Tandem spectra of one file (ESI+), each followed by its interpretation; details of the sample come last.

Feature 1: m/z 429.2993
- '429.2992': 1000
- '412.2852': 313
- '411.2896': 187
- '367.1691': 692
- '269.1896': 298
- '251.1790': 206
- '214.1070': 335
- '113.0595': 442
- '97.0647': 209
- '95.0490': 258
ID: Likely formula C27H40O4 ([M+H]+, ion C27H41O4+). Eluted at 4.2 min.
Peak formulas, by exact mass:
- 95.0490 C6H7O+
- 97.0647 C6H9O+
- 113.0595 C6H9O2+
- 251.1790 C19H23+
- 269.1896 C19H25O+
- 411.2896 C27H39O3+ (H2O lost)
- 429.2992 precursor

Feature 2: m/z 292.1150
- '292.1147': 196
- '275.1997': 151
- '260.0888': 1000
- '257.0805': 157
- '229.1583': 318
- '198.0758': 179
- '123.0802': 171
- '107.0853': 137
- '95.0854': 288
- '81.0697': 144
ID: Likely formula C13H19NO5 ([M+Na]+, ion C13H19NNaO5+). Eluted at 4.1 min.
Peak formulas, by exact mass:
- 81.0697 C6H9+
- 95.0854 C7H11+
- 107.0853 C8H11+
- 123.0802 C8H11O+
- 198.0758 C9H12NO4+ (C4H7NaO lost)
- 260.0888 C12H15NNaO4+ (CH4O lost)
- 292.1147 precursor

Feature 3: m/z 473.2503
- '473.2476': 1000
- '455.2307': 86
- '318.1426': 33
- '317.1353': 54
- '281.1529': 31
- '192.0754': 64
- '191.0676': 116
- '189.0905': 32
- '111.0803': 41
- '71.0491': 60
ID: Likely formula C25H38O7 ([M+Na]+, ion C25H38NaO7+). Eluted at 4.2 min.
Peak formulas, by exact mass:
- 71.0491 C4H7O+
- 111.0803 C7H11O+
- 189.0905 C12H13O2+
- 191.0676 C9H12NaO3+
- 317.1353 C16H22NaO5+
- 318.1426 C16H23NaO5+•
- 473.2476 precursor

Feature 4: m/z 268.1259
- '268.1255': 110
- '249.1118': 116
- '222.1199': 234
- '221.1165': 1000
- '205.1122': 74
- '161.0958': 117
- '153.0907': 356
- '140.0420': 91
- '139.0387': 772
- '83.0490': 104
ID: Fragments with one fitting formula: 83.0490 C5H7O+. Eluted at 4.2 min.

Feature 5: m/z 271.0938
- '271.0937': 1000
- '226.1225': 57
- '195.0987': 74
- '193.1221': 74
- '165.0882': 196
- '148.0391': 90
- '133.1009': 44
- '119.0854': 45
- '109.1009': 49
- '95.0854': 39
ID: The ion is C14H16NaO4+. This ion alone may not settle the call. Eluted at 4.2 min.

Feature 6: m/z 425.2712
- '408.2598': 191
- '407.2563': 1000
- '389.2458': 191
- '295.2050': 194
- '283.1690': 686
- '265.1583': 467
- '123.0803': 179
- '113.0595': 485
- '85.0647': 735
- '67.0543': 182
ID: Fragments with one fitting formula: 123.0803 C8H11O+, 113.0595 C6H9O2+, 85.0647 C5H9O+, 67.0543 C5H7+. Eluted at 4.3 min.

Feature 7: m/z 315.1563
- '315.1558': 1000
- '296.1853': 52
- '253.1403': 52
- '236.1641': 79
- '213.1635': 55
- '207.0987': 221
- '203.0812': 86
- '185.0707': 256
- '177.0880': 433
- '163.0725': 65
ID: Ion formula probably C17H24NaO4+. This ion alone may not settle the call. Eluted at 4.1 min.
Peak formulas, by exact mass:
- 163.0725 C8H12NaO2+
- 177.0880 C9H14NaO2+
- 207.0987 C10H16NaO3+
- 213.1635 C16H21+
- 315.1558 precursor

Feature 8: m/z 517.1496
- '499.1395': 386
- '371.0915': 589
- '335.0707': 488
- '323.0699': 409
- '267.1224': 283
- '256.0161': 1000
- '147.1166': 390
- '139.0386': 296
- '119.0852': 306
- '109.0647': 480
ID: Likely metal adduct ion. Eluted at 4.3 min.

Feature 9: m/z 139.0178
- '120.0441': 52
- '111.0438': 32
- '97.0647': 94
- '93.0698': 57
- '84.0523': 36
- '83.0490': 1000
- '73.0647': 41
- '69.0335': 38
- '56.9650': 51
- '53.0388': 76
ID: Probably not a sample metabolite as such: calcium adduct ion, CaC4H7N2O+. A better scan would help confirm this. Eluted at 4.2 min.

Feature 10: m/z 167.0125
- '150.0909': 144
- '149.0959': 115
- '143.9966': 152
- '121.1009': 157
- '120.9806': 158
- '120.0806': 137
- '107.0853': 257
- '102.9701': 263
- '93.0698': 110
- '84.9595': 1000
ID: Probably not a sample metabolite as such: calcium adduct ion, CaC5H7N2O2+. A better scan would help confirm this. Eluted at 4.1 min.

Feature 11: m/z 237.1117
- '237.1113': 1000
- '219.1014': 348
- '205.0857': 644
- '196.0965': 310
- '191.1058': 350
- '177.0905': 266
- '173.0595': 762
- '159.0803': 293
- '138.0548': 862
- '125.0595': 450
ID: The ion is C13H17O4+. Eluted at 4.2 min.
Peak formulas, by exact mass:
- 125.0595 C7H9O2+
- 159.0803 C11H11O+ (C2H6O3 lost)
- 173.0595 C11H9O2+ (C2H8O2 lost)
- 177.0905 C11H13O2+ (C2H4O2 lost)
- 191.1058 C12H15O2+ (CH2O2 lost)
- 205.0857 C12H13O3+ (CH4O lost)
- 219.1014 C13H15O3+ (H2O lost)
- 237.1113 precursor

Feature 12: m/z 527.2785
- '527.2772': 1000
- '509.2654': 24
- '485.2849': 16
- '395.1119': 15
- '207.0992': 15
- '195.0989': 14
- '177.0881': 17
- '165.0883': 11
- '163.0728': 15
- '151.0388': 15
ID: No confident match or formula. Eluted at 4.2 min.

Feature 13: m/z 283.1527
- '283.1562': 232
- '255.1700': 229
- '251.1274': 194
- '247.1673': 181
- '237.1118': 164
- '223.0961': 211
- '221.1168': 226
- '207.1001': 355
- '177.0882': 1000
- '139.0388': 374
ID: Probably not a sample metabolite as such: calcium adduct ion, CaC9H27N2O5+. Eluted at 4.3 min.

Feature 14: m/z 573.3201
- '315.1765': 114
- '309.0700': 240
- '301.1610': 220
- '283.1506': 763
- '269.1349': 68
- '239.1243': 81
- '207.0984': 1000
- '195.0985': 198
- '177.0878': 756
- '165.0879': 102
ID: Ion formula probably C36H45O6+. This ion alone may not settle the call. Much of the strong signal is not assigned to this ion. Eluted at 4.2 min.

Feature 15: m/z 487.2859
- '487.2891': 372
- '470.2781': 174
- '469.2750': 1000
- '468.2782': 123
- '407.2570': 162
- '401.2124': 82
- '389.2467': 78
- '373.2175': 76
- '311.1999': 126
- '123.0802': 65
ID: Losses from the precursor: H2O to 469.2750. Fragments with one fitting formula: 123.0802 C8H11O+. Formula candidates: C29H43O4S+ (83% of fragment height). Eluted at 4.2 min.

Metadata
Organism: Alternaria
Instrument: Q Exactive
Sample: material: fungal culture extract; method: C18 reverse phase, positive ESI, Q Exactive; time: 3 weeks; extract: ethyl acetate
Title: Chemical and Genetic Fungal Diversity
Repository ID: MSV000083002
